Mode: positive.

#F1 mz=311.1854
s [50-100%]: 195.1380 [C12H19O2+]. m [15-50%]: 81.0701 [C6H9+]	83.0493 [C5H7O+]	95.0858 [C7H11+]	107.0857 [C8H11+]	109.0649 [C7H9O+]	109.1013 [C8H13+]	119.0853 [C9H11+]	121.1014 [C9H13+]	125.0597 [C7H9O2+]	125.0961 [C8H13O+]	139.0757 [C8H11O2+]	145.1016 [C11H13+]	149.0964 [C10H13O+]	149.1326 [C11H17+]	151.1486 [C11H19+]	153.0912 [C9H13O2+]	159.1169 [C12H15+]	163.0753 [C10H11O2+]	163.1118 [C11H15O+]	165.0913 [C10H13O2+]	173.0965	177.0914 [C11H13O2+]	191.1069 [C12H15O2+]	205.1222 [C13H17O2+]	209.1167 [C12H17O3+]	219.1019	223.0960 [C12H15O4+ loss of C5H12O]	233.1544 [C15H21O2+ loss of C2H6O3]	237.1113	255.1221 [C13H19O5+ loss of C4H8]	261.1487 [C16H21O3+ loss of CH6O2]	265.1805 [C16H25O3+ loss of CH2O2]	275.1646 [C17H23O3+ loss of 2 H2O]	279.1592 [C16H23O4+ loss of CH4O]	293.1754 [C17H25O4+ loss of H2O].
Best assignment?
Ion C17H27O5+, likely [M+H]+ of C17H26O5; structure open. Confidence 0.74. Observed at 520 s.

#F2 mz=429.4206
s [50-100%]: 276.2689 [C19H34N+]	429.4206 [C29H53N2+ precursor]. m [15-50%]: 81.0701 [C6H9+]	95.0856 [C7H11+]	109.1013 [C8H13+]	149.1326 [C11H17+]	208.2061 [C14H26N+]. w [0-15%]: 79.0545	84.0809 [C5H10N+]	93.0700 [C7H9+]	107.0856 [C8H11+]	121.1013 [C9H13+]	123.1169 [C9H15+]	135.1169 [C10H15+]	137.1326 [C10H17+]	138.1278 [C9H16N+]	140.1434 [C9H18N+]	154.1591 [C10H20N+]	205.1953.
Annotation?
Tentatively CC(C)=CCNCCCCN(CC=C(C)C)CC1C(C)=CCC2C(C)(C)CCCC12C or a related isomer (C29H52N2, [M+H]+). Confidence 0.51. Observed at 522 s.
Candidates for C29H52N2 [M+H]+, with the chance of each: 19% CC(C)=CCNCCCCN(CC=C(C)C)CC1C(C)=CCC2C(C)(C)CCCC12C | 10% CC(C)=CCCC(C)=CCCC(C)=CCNCCCCNCC=C(C)CCC=C(C)C (in silico) | 71% something else

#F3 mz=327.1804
s [50-100%]: 207.1017 [C12H15O3+]. m [15-50%]: 235.0967	253.1072 [C13H17O5+ loss of C4H10O]. w [0-15%]: 179.1067	197.1537 [C12H21O2+].
Identity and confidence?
Ion C17H27O6+, likely [M+H]+ of C17H26O6; structure open. Confidence 0.87. Observed at 523 s.

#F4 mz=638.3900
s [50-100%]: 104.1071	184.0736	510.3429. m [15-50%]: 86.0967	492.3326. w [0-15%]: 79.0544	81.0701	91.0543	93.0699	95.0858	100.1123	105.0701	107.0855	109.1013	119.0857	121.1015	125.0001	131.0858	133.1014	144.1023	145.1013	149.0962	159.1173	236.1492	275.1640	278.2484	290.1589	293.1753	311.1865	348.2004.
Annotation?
Losses from the precursor: C6H10O4 to 492.3326. Tentative formulas, best first: C34H56NO10+ (score 0.83, explains 93%). Under C34H56NO10+: main product ions: 510.3429 C28H48NO7+, 492.3326 C28H46NO6+, 293.1753 C17H25O4+, 275.1640 C17H23O3+, 236.1492 C10H22NO5+, 149.0962 C10H13O+, 145.1013 C11H13+, 131.0858 C10H11+, 121.1015 C9H13+, 119.0857 C9H11+, 107.0855 C8H11+, 105.0701 C8H9+, 95.0858 C7H11+, 93.0699 C7H9+, 91.0543 C7H7+, 81.0701 C6H9+, 79.0544 C6H7+. Observed at 539 s.

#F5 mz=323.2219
s [50-100%]: 133.1013 [C10H13+]	217.0864	231.1383	235.0965	273.1484	291.1591	305.1752. m [15-50%]: 81.0701 [C6H9+]	93.0699 [C7H9+]	95.0856 [C7H11+]	97.0648 [C6H9O+]	105.0700 [C8H9+]	107.0857 [C8H11+]	109.0647 [C7H9O+]	109.1014 [C8H13+]	119.0855 [C9H11+]	121.1014 [C9H13+]	135.0806 [C9H11O+]	145.1015 [C11H13+]	147.1172 [C11H15+]	157.1014 [C12H13+]	159.1171 [C12H15+]	161.0967 [C11H13O+]	165.0912 [C10H13O2+]	171.1171 [C13H15+]	175.0751 [C11H11O2+]	177.0913 [C11H13O2+]	189.0916	193.0863 [C11H13O3+]	203.1433 [C14H19O+]	213.1633 [C16H21+]	231.1736 [C16H23O+ loss of C3H8O3]	245.1543 [C16H21O2+ loss of C3H10O2]	263.1641 [C16H23O3+ loss of C3H8O]	306.1787	323.2212 [C19H31O4+ precursor].
Identity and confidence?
Ion formula probably C19H31O4+. Confidence 0.59. Observed at 540 s.
Candidates for C19H30O4 [M+H]+, with the chance of each: 13% CC12CCC(O)CC1=CC(O)C1C2CCC2(C)C(O)C(O)CC12 | 3% CC12CCC(O)C(O)C1=CCC1C2CCC2(C)C(O)C(O)CC12 | 84% something else

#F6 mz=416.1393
s [50-100%]: 109.0649 [C7H9O+]	126.0915 [C7H12NO+]. m [15-50%]: 81.0701 [C6H9+]	159.0807 [C11H11O+]	161.0962 [C11H13O+]	166.0865 [C9H12NO2+]	195.0573 [C11H12ClO+]	416.1392 [C20H28Cl2NO4+ precursor]. w [0-15%]: 76.0396 [C2H6NO2+]	79.0545 [C6H7+]	83.0857 [C6H11+]	84.0810	100.0395	105.0700 [C8H9+]	131.0856 [C10H11+]	133.1013 [C10H13+]	136.0758	141.0465	143.0857 [C11H11+]	145.1013 [C11H13+]	155.0260 [C8H8ClO+]	169.0779 [C10H14Cl+]	184.0972 [C9H14NO3+]	187.0756 [C12H11O2+]	197.0729 [C11H14ClO+]	219.0573	223.0523 [C12H12ClO2+]	223.1483 [C17H19+]	241.1591	251.1435 [C18H19O+]	259.0290 [C12H13Cl2O2+]	269.1540 [C18H21O2+]	287.1201 [C18H20ClO+]	305.1305 [C18H22ClO2+]	341.1074 [C18H23Cl2O2+ loss of C2H5NO2]	380.1621 [C20H27ClNO4+ loss of HCl].
What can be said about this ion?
Ion formula probably C20H28Cl2NO4+. Confidence 0.62. Observed at 541 s.

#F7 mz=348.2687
s [50-100%]: 348.2687 [C25H34N+ precursor]. m [15-50%]: 119.0856 [C9H11+]	131.0857 [C10H11+]	188.1435 [C13H18N+]	202.1591 [C14H20N+]. w [0-15%]: 79.0545 [C6H7+]	81.0701 [C6H9+]	84.0810 [C5H10N+]	91.0543 [C7H7+]	93.0700 [C7H9+]	95.0856 [C7H11+]	105.0700 [C8H9+]	107.0856 [C8H11+]	109.1013 [C8H13+]	117.0699 [C9H9+]	133.1014 [C10H13+]	143.0857 [C11H11+]	145.1012 [C11H13+]	147.1168 [C11H15+]	155.1067	157.1015 [C12H13+]	159.1171 [C12H15+]	162.1278 [C11H16N+]	171.1171 [C13H15+]	172.1336	173.1174	173.1326 [C13H17+]	174.1274 [C12H16N+]	183.1169 [C14H15+]	199.1486 [C15H19+]	200.1433 [C14H18N+]	292.2307	293.2112	306.2222 [C22H28N+ loss of C3H6]	313.1797	331.1906.
Best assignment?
Ion formula probably C25H34N+. Confidence 0.59. Observed at 547 s.

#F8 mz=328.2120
s [50-100%]: 139.0390 [C7H7O3+]	181.0496	199.0602 [C9H11O5+]	209.1173 [C12H17O3+]. m [15-50%]: 237.1123. w [0-15%]: 149.0962 [C10H13O+]	153.0548 [C8H9O3+]	163.1119	191.1068	255.1228 [C13H19O5+ loss of C4H11N]	265.1802	293.1749 [C17H25O4+ loss of H2O + NH3]	311.1855 [C17H27O5+ loss of NH3]	328.2122 [C17H30NO5+ precursor].
What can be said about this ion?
Ion C17H30NO5+, likely [M+NH4]+ of C17H26O5; structure open. Confidence 0.87. Observed at 547 s.

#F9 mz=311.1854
s [50-100%]: 209.1171 [C12H17O3+]	237.1120 [C13H17O4+ loss of C4H10O]. m [15-50%]: 255.1226 [C13H19O5+ loss of C4H8]. w [0-15%]: 111.0439 [C6H7O2+]	153.0546 [C8H9O3+]	181.0495 [C9H9O4+]	191.1065 [C12H15O2+]	293.1746 [C17H25O4+ loss of H2O]	311.1851 [C17H27O5+ precursor].
Identity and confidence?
Ion formula probably C17H27O5+. Confidence 0.83. Observed at 548 s.

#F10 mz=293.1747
s [50-100%]: 209.1173 [C12H17O3+ loss of C5H8O]	237.1123 [C13H17O4+ loss of C4H8]. m [15-50%]: 181.0496 [C9H9O4+]	191.1067 [C12H15O2+]. w [0-15%]: 111.0441 [C6H7O2+]	153.0547 [C8H9O3+]	163.0390 [C9H7O3+]	163.1118	181.1223 [C11H17O2+]	195.1015 [C11H15O3+ loss of C6H10O]	219.1017 [C13H15O3+ loss of C4H10O]	265.1800 [C16H25O3+ loss of CO]	293.1751 [C17H25O4+ precursor].
Best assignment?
Ion C17H25O4+, likely [M+H]+ of C17H24O4; structure open. Confidence 0.84. Observed at 548 s.

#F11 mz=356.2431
s [50-100%]: 209.1173 [C12H17O3+]	237.1123. m [15-50%]: 255.1228 [C13H19O5+]	293.1748 [C17H25O4+ loss of C2H9NO]	311.1854 [C17H27O5+ loss of C2H7N]. w [0-15%]: 153.0547	181.0495.
Annotation?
Ion C19H34NO5+, likely [M+NH4]+ of C19H30O5; structure open. Confidence 0.87. Observed at 550 s.

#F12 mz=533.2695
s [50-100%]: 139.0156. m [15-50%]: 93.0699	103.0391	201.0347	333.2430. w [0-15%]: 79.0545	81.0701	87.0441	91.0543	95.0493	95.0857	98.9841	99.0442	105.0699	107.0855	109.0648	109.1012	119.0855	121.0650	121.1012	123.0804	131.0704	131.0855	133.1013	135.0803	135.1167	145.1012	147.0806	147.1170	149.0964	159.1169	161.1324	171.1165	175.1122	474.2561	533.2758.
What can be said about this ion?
Low-mass fragments fit 171.1165 C13H15+, 161.1324 C12H17+, 159.1169 C12H15+, 149.0964 C10H13O+, 147.1170 C11H15+, 145.1012 C11H13+, 135.1167 C10H15+, 135.0803 C9H11O+, 133.1013 C10H13+, 131.0855 C10H11+, 131.0704 C6H11O3+, 123.0804 C8H11O+, 121.1012 C9H13+, 121.0650 C8H9O+, 119.0855 C9H11+, 109.1012 C8H13+, 109.0648 C7H9O+, 107.0855 C8H11+, 105.0699 C8H9+, 103.0391 C4H7O3+, 99.0442 C5H7O2+, 95.0857 C7H11+, 95.0493 C6H7O+, 93.0699 C7H9+, 91.0543 C7H7+, 87.0441 C4H7O2+, 81.0701 C6H9+, 79.0545 C6H7+. Tentative formulas, best first: C26H46O7PS+ (score 0.09, explains 100%). Observed at 555 s.

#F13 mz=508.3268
s [50-100%]: 104.1070 [C5H14NO+]	508.3270 [C28H46NO7+ precursor]. m [15-50%]: 132.1019 [C6H14NO2+]. w [0-15%]: 86.0965.
Which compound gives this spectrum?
[M+H]+ of C28H45NO7; probably CCC=CCC=CCC=CCC=CCC=CCC(=O)OCC(O)COC(OCC[N+](C)(C)C)C(=O)[O-] or a near isomer. Confidence 0.71. Observed at 555 s.
Candidates for C28H45NO7 [M+H]+, with the chance of each: 71% CCC=CCC=CCC=CCC=CCC=CCC(=O)OCC(O)COC(OCC[N+](C)(C)C)C(=O)[O-] | 29% something else

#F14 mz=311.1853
s [50-100%]: 209.1174 [C12H17O3+]	237.1124 [C13H17O4+ loss of C4H10O]. m [15-50%]: 255.1229 [C13H19O5+ loss of C4H8]. w [0-15%]: 111.0441	153.0547 [C8H9O3+]	181.0497 [C9H9O4+]	191.1067 [C12H15O2+]	211.1122	293.1773	311.1880 [C17H27O5+ precursor].
Annotation?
Ion formula probably C17H27O5+. Confidence 0.83. Observed at 558 s.

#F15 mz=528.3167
s [50-100%]: 215.1796 [C16H23+]. m [15-50%]: 79.0544 [C6H7+]	81.0701 [C6H9+]	91.0542 [C7H7+]	93.0699 [C7H9+]	95.0856 [C7H11+]	105.0699 [C8H9+]	107.0855 [C8H11+]	109.1012 [C8H13+]	117.0699 [C9H9+]	119.0856 [C9H11+]	121.1012 [C9H13+]	129.0699 [C10H9+]	131.0856 [C10H11+]	133.1012 [C10H13+]	135.1168 [C10H15+]	145.1012 [C11H13+]	147.1168 [C11H15+]	157.1012 [C12H13+]	159.1169 [C12H15+]	161.1326 [C12H17+]	169.1012 [C13H13+]	171.1169 [C13H15+]	173.1325 [C13H17+]	175.1482 [C13H19+]	183.1169 [C14H15+]	187.1481 [C14H19+]	197.1324 [C15H17+]	213.1638 [C16H21+]	229.1952 [C17H25+]	239.1795 [C18H23+]	257.1900 [C18H25O+]. w [0-15%]: 135.0805 [C9H11O+]	141.0698 [C11H9+]	143.0856 [C11H11+]	163.1482 [C12H19+].
What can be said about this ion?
Ion formula probably C27H46NO9+. Confidence 0.60. Observed at 571 s.

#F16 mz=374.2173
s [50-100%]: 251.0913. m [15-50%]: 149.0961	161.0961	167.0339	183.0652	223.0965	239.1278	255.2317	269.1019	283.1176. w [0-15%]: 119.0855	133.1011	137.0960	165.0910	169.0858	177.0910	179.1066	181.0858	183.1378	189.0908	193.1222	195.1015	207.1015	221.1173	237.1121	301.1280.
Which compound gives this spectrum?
Ion C18H32NO7+, likely [M+NH4]+ of C18H28O7; structure open. Some main peaks are unassigned, so the spectrum may be mixed. Observed at 573 s.

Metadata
Source given for the study: Ocean Environmental Samples
Acquired on: Q Exactive
Run details: method: Q Exactive LC-MS
Project: 220420 PlumesBlooms EnvMetabOrbi
Tags: Ocean
Accession: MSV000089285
